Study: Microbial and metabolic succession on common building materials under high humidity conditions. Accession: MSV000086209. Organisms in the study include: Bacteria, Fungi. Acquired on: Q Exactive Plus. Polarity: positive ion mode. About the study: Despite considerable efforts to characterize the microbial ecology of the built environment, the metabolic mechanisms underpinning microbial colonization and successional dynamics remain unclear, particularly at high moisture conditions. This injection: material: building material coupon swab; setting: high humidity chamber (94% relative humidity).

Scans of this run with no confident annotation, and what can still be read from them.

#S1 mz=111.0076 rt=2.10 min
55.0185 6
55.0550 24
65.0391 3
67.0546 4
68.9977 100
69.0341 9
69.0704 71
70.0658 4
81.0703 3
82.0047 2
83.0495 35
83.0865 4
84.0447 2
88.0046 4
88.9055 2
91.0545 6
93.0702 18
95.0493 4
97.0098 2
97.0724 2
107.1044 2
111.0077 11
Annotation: Composition C5H3O3+; not identified further. May be an in-source fragment.

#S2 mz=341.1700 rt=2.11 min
54.0608 3
60.9711 3
68.0341 2
72.9192 3
73.0676 3
84.0450 12 = C4H6NO+
85.0289 6 = C4H5O2+
87.0444 3 = C4H7O2+
102.0552 8 = C4H8NO2+
113.0598 6 = C6H9O2+
115.0388 12 = C5H7O3+
120.0805 4 = C8H10N+
123.1282 3
127.0508 3 = C5H7N2O2+
130.0498 16 = C5H8NO3+
143.0338 7 = C6H7O4+ (C10H18N2O2 lost)
148.0601 23 = C5H10NO4+ (C11H15NO2 lost)
161.0445 20 = C6H9O5+ (C10H16N2O lost)
185.0919 4 = C8H13N2O3+ (C8H12O3 lost)
208.0981 4
295.1647 13 = C15H23N2O4+ (CH2O2 lost)
341.1688 100 = C16H25N2O6+ precursor
Annotation: Best ion formula, uncertain: C16H25N2O6+. Class: Carboxylic acids and derivatives.

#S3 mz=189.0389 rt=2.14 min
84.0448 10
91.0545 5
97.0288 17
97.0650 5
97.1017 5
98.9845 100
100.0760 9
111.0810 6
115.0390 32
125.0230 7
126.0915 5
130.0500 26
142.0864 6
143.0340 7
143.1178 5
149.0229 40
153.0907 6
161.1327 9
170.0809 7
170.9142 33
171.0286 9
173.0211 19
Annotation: Best ion formula, uncertain: C7H9O6+. Much of the strong signal is not assigned to this ion.

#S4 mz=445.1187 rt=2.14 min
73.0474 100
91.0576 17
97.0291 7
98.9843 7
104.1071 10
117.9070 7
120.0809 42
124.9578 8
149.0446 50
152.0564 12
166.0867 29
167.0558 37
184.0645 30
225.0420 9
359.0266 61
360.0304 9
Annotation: Best ion formula, uncertain: C20H26KN2O5S+.

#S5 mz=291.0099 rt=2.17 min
68.9977 2
70.0655 2
83.0499 2
93.0338 2
97.0287 6 = C5H5O2+ (CH7O9P lost)
98.9843 16 = H4O4P+ (C6H8O7 lost)
111.0076 19 = C5H3O3+ (CH9O8P lost)
111.0443 6 = C6H7O2+ (H5O9P lost)
114.0551 2
129.0180 100 = C5H5O4+ (CH7O7P lost)
130.0214 2
139.0023 47
139.0386 16
147.0283 13 = C5H7O5+ (CH5O6P lost)
157.0128 30 = C6H5O5+ (H7O6P lost)
157.0498 3
219.0045 3
237.0146 2
250.8577 2
250.8788 11
268.8898 11
278.0822 2
Annotation: Ion C6H12O11P+, likely [M+H]+ of C6H11O11P; structure open.

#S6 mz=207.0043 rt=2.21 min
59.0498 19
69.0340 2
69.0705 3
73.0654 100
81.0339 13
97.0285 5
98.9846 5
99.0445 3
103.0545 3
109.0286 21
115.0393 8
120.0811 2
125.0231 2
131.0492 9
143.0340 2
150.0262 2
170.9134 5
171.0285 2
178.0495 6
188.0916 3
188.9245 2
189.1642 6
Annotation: Best ion formula, uncertain: C6H8O6P+. This spectrum alone may not be enough to confirm it. Much of the strong signal is not assigned to this ion.

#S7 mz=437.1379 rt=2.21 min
72.0812 33 = C4H10N+
89.1077 10 = C4H13N2+
98.9848 9
145.9656 12
156.1013 8 = C8H14NO2+
173.1284 30 = C8H17N2O2+
199.1067 56
201.9559 37
219.9659 82
228.0849 11
245.1125 76 = C10H17N2O5+ (C6H8O7 lost)
246.0958 14
263.1230 58 = C10H19N2O6+ (C6H6O6 lost)
283.1287 25 = C13H19N2O5+ (C3H6O7 lost)
309.1064 61
319.0912 100 = C15H15N2O6+ (CH10O6 lost)
320.0930 9
327.1181 9 = C14H19N2O7+ (C2H6O5 lost)
337.1029 14 = C15H17N2O7+ (CH8O5 lost)
355.1123 58 = C15H19N2O8+ (CH6O4 lost)
373.1218 8
396.9764 8
Annotation: Tentatively Rhizoferrin, O=C(O)CC(O)(CC(=O)NCCCCNC(=O)CC(O)(CC(=O)O)C(=O)O)C(=O)O (C16H24N2O12, [M+H]+). Class: Carboxylic acids and derivatives.
Chance of each structure for C16H24N2O12 [M+H]+: Rhizoferrin, O=C(O)CC(O)(CC(=O)NCCCCNC(=O)CC(O)(CC(=O)O)C(=O)O)C(=O)O 51%; O=C(CC(O)C(C(=O)O)C(=O)O)NCCCCNC(=O)CC(O)C(C(=O)O)C(=O)O 10%; not listed 39%

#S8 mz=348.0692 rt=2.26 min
79.9519 1
97.0286 12 = C5H5O2+
98.9841 2
136.0614 92
137.0454 100
152.0560 8
164.9942 1
165.0906 2
250.8800 9
263.0300 1
264.7326 1
268.8901 8
323.6830 1
324.7922 1
Annotation: [M+H]+ of C10H14N5O7P; probably adenosine 5'-monophosphate, Nc1ncnc2c1ncn2C1OC(COP(=O)(O)O)C(O)C1O or a near isomer.
Chance of each structure for C10H14N5O7P [M+H]+: adenosine 5'-monophosphate, Nc1ncnc2c1ncn2C1OC(COP(=O)(O)O)C(O)C1O 36%; 2'-Adenylic acid, Nc1ncnc2c1ncn2C1OC(CO)C(O)C1OP(=O)(O)O 4%; 3'-AMP, Nc1ncnc2c1ncn2C1OC(CO)C(OP(=O)(O)O)C1O 3%; not listed 57%

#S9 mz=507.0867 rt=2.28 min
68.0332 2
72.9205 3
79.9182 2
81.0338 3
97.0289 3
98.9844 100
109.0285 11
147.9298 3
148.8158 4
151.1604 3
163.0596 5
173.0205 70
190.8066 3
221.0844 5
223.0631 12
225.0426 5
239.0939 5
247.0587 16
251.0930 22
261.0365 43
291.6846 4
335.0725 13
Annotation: Small ions: 109.0285 C6H5O2+. Formula: undetermined. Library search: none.

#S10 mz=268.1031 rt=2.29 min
59.0498 2
69.0703 2
76.0397 2
85.0292 1
89.0235 8 = C3H5O3+ (C7H9N5O lost)
98.9843 23
102.9528 2
120.0808 2
121.0052 2
136.0614 100 = C5H6N5+ (C5H8O4 lost)
137.0455 26 = C5H5N4O+ (C5H9NO3 lost)
148.8157 2
149.0232 8
157.1855 2
170.9140 9
177.0545 3
177.0911 7
195.1010 4
213.1180 2
226.9400 3
250.8800 14
Annotation: [M+H]+ of C10H13N5O4; a weak lead is Adenosine, Nc1ncnc2c1ncn2C1OC(CO)C(O)C1O or something close to it.
Chance of each structure for C10H13N5O4 [M+H]+: Adenosine, Nc1ncnc2c1ncn2C1OC(CO)C(O)C1O 29%; not listed 71%

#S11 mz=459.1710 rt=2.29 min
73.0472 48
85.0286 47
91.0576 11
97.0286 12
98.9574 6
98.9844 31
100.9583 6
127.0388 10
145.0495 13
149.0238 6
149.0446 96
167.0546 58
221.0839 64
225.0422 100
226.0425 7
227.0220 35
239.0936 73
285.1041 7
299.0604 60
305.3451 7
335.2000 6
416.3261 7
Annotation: Likely siloxane background ion.

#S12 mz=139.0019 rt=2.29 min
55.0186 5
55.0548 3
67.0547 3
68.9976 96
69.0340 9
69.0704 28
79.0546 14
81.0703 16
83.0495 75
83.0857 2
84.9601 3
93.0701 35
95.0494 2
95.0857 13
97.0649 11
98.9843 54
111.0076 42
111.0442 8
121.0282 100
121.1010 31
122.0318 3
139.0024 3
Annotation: Composition C6H3O4+; not identified further. This scan alone may not settle the call. Much of the strong signal is not assigned to this ion.

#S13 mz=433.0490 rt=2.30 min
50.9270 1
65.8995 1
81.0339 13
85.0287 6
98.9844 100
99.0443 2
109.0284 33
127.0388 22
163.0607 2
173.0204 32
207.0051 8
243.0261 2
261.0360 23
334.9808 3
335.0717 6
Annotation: Small ions: 109.0284 C6H5O2+, 85.0287 C4H5O2+, 81.0339 C5H5O+. Formula: undetermined. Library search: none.

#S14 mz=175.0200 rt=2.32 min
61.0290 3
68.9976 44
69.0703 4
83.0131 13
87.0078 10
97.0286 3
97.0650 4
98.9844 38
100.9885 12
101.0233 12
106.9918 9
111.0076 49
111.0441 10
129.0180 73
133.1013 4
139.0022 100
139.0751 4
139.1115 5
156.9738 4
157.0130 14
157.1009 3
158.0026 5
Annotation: Formula: undetermined. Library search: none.

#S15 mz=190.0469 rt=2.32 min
57.0706 1
59.0498 5 = C3H7O+ (H6NO5P lost)
75.0448 1
81.0707 1
83.0498 1
85.0287 1
98.9844 100 = H4O4P+ (C3H9NO2 lost)
115.0392 2
130.0501 2
144.1019 9
147.1178 1
148.8142 1
149.0231 26
154.9420 1
172.0606 3
173.0206 17 = C3H10O6P+ (NH3 lost)
Annotation: Best ion formula, uncertain: C3H13NO6P+.
Chance of each structure for C3H9O6P [M+NH4]+: Glycerol 3-phosphate, O=P(O)(O)OCC(O)CO 46%; Glycerol 2-phosphate, O=P(O)(O)OC(CO)CO 4%; not listed 50%

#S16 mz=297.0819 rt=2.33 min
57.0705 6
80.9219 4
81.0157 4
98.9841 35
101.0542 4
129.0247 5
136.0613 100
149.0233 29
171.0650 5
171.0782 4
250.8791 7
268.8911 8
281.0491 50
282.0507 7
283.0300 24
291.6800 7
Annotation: Likely siloxane background ion. This scan alone may not settle the call.

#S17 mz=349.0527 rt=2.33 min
95.0490 1
97.0286 13 = C5H5O2+
129.1382 3
136.0614 15 = C4H10NO4+
137.0454 100
138.0493 3
152.0569 1
223.1784 3
250.8799 2
268.8905 2
Annotation: Tentatively Inosine-5'-monophosphate, O=c1nc[nH]c2c1ncn2C1OC(COP(=O)(O)O)C(O)C1O (C10H13N4O8P, [M+H]+). Class: Purine nucleotides.
Chance of each structure for C10H13N4O8P [M+H]+: Inosine-5'-monophosphate, O=c1nc[nH]c2c1ncn2C1OC(COP(=O)(O)O)C(O)C1O 51%; not listed 49%

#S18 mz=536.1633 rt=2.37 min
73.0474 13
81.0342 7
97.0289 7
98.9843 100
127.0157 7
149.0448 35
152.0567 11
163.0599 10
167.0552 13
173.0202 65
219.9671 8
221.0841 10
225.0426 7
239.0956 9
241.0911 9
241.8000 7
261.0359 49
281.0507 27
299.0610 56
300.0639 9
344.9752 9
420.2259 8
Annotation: Small ions: 97.0289 C5H5O2+, 81.0342 C5H5O+. Formula: undetermined. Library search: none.

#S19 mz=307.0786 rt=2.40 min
69.0339 2
76.0219 2
76.0397 5
84.0448 38
85.0287 2
88.0396 1
98.9844 100 = H4O4P+
102.0551 2
127.0150 11 = C2H8O4P+ (C6H12O6 lost)
130.0497 21
131.0534 1
144.9948 2
162.0217 6
173.0207 15 = C3H10O6P+ (C5H10O4 lost)
177.0322 10
179.0478 7 = C6H12O4P+ (C2H8O6 lost)
196.0609 6
219.0048 7 = C7H8O6P+ (CH12O4 lost)
231.0439 9
235.0206 3
243.0429 2
257.0773 2
Annotation: Best ion formula, uncertain: C8H20O10P+.
Chance of each structure for C8H19O10P [M+H]+: O=P(O)(OCC(O)CO)OCC(O)C(O)C(O)CO (in silico) 20%; not listed 80%

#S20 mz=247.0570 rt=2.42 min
60.0814 2
75.0446 3
85.0288 27 = C4H5O2+ (C2H11O6P lost)
86.0321 2
97.0287 6 = C5H5O2+ (CH11O6P lost)
98.9844 100 = H4O4P+ (C6H12O4 lost)
127.0152 3
155.0100 2
173.0206 27 = C3H10O6P+ (C3H6O2 lost)
187.0960 4
Annotation: Tentatively glycero-3-phospho-(1'-glycerol), O=P(O)(OCC(O)CO)OCC(O)CO (C6H15O8P, [M+H]+).
Chance of each structure for C6H15O8P [M+H]+: glycero-3-phospho-(1'-glycerol), O=P(O)(OCC(O)CO)OCC(O)CO 53%; bis(1,3-dihydroxypropan-2-yl) hydrogen phosphate, O=P(O)(OC(CO)CO)OC(CO)CO 7%; O=P(O)(OCC(O)CO)OC(CO)CO 4%; not listed 36%

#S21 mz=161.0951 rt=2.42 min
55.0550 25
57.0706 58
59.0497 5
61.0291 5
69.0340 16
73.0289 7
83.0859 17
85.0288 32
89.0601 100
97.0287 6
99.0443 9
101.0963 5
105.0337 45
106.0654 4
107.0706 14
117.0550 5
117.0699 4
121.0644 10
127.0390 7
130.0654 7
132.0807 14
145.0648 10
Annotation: Precursor loses C4H8 to 105.0337. Small ions: 132.0807 C9H10N+, 130.0654 C9H8N+, 83.0859 C6H11+, 69.0340 C4H5O+, 57.0706 C4H9+, 55.0550 C4H7+. Formula: undetermined. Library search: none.

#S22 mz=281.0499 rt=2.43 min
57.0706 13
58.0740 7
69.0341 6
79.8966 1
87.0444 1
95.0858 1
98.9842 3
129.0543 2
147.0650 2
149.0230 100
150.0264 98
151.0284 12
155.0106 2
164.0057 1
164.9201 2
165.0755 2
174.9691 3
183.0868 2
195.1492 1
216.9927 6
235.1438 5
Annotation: Small ions: 69.0341 C4H5O+, 57.0706 C4H9+. Formula: undetermined. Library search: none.
